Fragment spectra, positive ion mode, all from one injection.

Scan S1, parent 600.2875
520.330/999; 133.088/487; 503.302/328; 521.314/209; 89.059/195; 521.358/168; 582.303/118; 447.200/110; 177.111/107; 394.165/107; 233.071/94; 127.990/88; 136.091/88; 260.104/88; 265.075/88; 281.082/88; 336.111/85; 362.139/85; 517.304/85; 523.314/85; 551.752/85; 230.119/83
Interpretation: Mass differences fit SO3 to 520.330. Fragments with one fitting formula: 89.059 C4H9O2+. tR 2.6 min.

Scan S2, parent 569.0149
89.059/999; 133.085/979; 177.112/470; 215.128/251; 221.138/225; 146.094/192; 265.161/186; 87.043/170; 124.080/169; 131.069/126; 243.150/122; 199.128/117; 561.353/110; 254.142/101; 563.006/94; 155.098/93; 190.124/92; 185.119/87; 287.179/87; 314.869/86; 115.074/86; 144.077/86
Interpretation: Fragments with one fitting formula: 89.059 C4H9O2+, 87.043 C4H7O2+. tR 3.9 min.

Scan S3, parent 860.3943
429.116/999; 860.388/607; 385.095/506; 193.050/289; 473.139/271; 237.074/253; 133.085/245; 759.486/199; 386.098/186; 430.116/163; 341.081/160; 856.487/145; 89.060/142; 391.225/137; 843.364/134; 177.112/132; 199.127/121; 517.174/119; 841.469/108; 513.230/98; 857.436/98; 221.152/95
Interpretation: Mass differences fit NH3 to 843.364. Fragments with one fitting formula: 89.060 C4H9O2+. tR 4.5 min.

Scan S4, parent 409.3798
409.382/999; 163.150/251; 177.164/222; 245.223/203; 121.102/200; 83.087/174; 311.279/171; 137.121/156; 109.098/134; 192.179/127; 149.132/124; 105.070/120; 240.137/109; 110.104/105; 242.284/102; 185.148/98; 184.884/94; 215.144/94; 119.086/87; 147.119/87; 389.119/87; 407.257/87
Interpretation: Fragments with one fitting formula: 149.132 C11H17+, 121.102 C9H13+, 119.086 C9H11+, 105.070 C8H9+. tR 8.3 min.

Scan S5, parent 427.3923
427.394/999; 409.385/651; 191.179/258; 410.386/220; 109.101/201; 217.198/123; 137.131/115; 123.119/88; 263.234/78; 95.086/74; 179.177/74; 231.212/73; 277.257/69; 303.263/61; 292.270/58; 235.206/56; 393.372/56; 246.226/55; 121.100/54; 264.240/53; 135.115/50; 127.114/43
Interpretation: Ion formula C30H51O+; adduct and structure open. This scan alone may not settle the call. tR 8.4 min.

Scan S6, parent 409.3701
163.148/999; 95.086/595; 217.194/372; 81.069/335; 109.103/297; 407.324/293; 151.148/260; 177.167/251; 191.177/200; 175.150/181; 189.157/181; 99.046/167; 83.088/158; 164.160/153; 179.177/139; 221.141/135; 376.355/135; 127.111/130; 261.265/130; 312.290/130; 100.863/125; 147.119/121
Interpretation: Fragments with one fitting formula: 163.148 C12H19+, 151.148 C11H19+, 95.086 C7H11+, 81.069 C6H9+. Formula candidates: C26H49O3+, score 0.28. tR 8.4 min.

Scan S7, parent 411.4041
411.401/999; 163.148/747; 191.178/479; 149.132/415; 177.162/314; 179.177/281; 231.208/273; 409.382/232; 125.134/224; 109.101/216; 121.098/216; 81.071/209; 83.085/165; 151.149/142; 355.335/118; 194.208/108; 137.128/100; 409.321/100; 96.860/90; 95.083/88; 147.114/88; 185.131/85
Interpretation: Fragments with one fitting formula: 163.148 C12H19+, 149.132 C11H17+, 109.101 C8H13+, 83.085 C6H11+. tR 8.5 min.

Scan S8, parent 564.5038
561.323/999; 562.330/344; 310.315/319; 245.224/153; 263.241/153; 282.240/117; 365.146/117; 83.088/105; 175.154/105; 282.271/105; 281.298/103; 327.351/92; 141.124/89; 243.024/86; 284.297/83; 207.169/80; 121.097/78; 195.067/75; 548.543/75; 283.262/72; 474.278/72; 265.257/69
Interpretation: Fragments with one fitting formula: 121.097 C4H13N2O2+. tR 10.3 min.

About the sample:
Sample origin: Homo sapiens
MS platform: maXis
Study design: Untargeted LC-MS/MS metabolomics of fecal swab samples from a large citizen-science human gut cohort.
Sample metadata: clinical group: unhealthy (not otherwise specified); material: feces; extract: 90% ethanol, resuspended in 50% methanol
Project: AmericanGut3K dataset
